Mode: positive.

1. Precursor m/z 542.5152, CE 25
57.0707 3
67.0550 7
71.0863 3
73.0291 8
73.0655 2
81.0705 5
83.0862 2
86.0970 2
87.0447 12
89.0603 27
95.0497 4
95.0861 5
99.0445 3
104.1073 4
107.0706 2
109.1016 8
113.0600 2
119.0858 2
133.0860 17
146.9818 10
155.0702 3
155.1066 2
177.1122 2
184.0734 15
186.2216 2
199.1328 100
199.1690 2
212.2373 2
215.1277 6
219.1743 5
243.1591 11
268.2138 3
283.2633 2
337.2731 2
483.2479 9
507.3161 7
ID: Tentative composition C33H68NO4+. The call may need more than this one scan.

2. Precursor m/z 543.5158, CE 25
57.0707 5 C4H9+
67.0550 3
69.0343 16 C4H5O+
73.0291 8 C3H5O2+
73.0655 5 C4H9O+
81.0342 3
83.0497 6 C5H7O+
87.0446 32 C4H7O2+
89.0603 100
95.0497 5 C6H7O+
99.0445 22 C5H7O2+
105.0703 45 C8H9+
106.0736 3
107.0706 9
109.1016 5 C8H13+
111.0444 20 C6H7O2+
125.0598 6 C7H9O2+
129.1025 3
131.0703 7
133.0860 54
143.0164 4
151.0966 5
155.0702 13
173.0808 7
177.1121 12
184.0731 2
195.1226 3
199.0962 5
199.1328 24
200.1361 13
305.1593 4
447.3465 5
499.2751 2
508.3203 2
534.8272 7
535.3265 4
ID: Tentative composition C37H67O2+.
Structure candidates for C37H66O2 [M+H]+, most likely first: CCCCCCCCCCCCCCCCCCCCCCCCCCCCC(=O)OCCc1ccccc1 (in silico): 20% | none of these: 80%

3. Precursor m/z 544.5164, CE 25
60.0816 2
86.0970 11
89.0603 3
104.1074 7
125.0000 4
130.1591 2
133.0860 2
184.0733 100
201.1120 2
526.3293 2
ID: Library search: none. Formula: undetermined. Fragments with one fitting formula: 104.1074 C5H14NO+, 86.0970 C5H12N+.

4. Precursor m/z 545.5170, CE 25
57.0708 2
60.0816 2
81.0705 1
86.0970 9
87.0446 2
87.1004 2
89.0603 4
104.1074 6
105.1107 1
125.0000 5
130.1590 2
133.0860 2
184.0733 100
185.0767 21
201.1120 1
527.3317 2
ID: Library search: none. Formula: undetermined. Fragments with one fitting formula: 104.1074 C5H14NO+, 86.0970 C5H12N+.

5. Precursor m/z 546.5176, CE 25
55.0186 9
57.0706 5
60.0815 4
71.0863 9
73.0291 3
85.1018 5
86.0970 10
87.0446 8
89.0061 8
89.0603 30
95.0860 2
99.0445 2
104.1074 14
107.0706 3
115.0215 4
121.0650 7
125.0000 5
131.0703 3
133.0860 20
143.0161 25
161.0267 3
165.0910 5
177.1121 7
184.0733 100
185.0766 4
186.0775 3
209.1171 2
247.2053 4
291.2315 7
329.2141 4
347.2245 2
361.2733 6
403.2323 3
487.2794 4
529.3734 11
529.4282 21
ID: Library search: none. Formula: undetermined. Fragments with one fitting formula: 104.1074 C5H14NO+, 89.0603 C4H9O2+, 87.0446 C4H7O2+, 86.0970 C5H12N+, 85.1018 C6H13+, 71.0863 C5H11+, 55.0186 C3H3O+. Possible markers: 89.0603 (polyethylene glycol unit).

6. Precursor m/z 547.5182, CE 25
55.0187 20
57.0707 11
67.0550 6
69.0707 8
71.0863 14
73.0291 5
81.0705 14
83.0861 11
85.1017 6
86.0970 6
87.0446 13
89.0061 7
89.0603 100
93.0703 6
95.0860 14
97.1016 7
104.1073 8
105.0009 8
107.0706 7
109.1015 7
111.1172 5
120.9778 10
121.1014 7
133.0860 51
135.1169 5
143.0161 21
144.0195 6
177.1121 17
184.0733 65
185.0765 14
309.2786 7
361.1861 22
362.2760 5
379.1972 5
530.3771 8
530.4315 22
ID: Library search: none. Formula: undetermined. Fragments with one fitting formula: 111.1172 C8H15+, 107.0706 C4H11O3+, 104.1073 C5H14NO+, 97.1016 C7H13+, 95.0860 C7H11+, 93.0703 C7H9+, 89.0603 C4H9O2+, 87.0446 C4H7O2+, 86.0970 C5H12N+, 85.1017 C6H13+, 83.0861 C6H11+, 81.0705 C6H9+, 73.0291 C3H5O2+, 71.0863 C5H11+, 69.0707 C5H9+, 67.0550 C5H7+, 57.0707 C4H9+. Possible markers: 89.0603 (polyethylene glycol unit).

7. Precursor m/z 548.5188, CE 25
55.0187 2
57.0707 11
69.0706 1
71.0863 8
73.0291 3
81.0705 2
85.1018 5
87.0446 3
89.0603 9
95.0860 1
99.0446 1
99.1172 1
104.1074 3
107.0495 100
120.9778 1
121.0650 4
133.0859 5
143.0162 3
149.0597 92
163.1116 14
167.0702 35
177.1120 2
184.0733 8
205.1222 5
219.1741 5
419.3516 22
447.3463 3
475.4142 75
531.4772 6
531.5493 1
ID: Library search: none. Formula: undetermined. Fragments with one fitting formula: 107.0495 C7H7O+, 89.0603 C4H9O2+, 85.1018 C6H13+, 71.0863 C5H11+, 57.0707 C4H9+.

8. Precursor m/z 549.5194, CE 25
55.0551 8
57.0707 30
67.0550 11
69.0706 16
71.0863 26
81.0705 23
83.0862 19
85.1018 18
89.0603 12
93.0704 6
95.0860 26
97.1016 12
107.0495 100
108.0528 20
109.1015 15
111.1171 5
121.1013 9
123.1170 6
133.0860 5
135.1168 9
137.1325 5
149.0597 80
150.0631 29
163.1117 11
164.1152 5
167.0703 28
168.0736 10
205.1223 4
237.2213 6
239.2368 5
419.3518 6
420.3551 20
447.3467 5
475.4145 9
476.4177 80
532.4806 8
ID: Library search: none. Formula: undetermined. Fragments with one fitting formula: 109.1015 C8H13+, 107.0495 C7H7O+, 97.1016 C7H13+, 95.0860 C7H11+, 93.0704 C7H9+, 89.0603 C4H9O2+, 85.1018 C6H13+, 83.0862 C6H11+, 81.0705 C6H9+, 71.0863 C5H11+, 69.0706 C5H9+, 67.0550 C5H7+, 57.0707 C4H9+.

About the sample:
Sample origin: Mus musculus
Instrument: Thermo Q Exactive Plus Orbitrap
Material: liver
Dose: 100 mg/kg body weight weekly
Time: 12 weeks
Treatment: 500 nm polystyrene microplastic
Sample metadata: sample source: Liver; chromatography: None (Direct infusion)
Dataset: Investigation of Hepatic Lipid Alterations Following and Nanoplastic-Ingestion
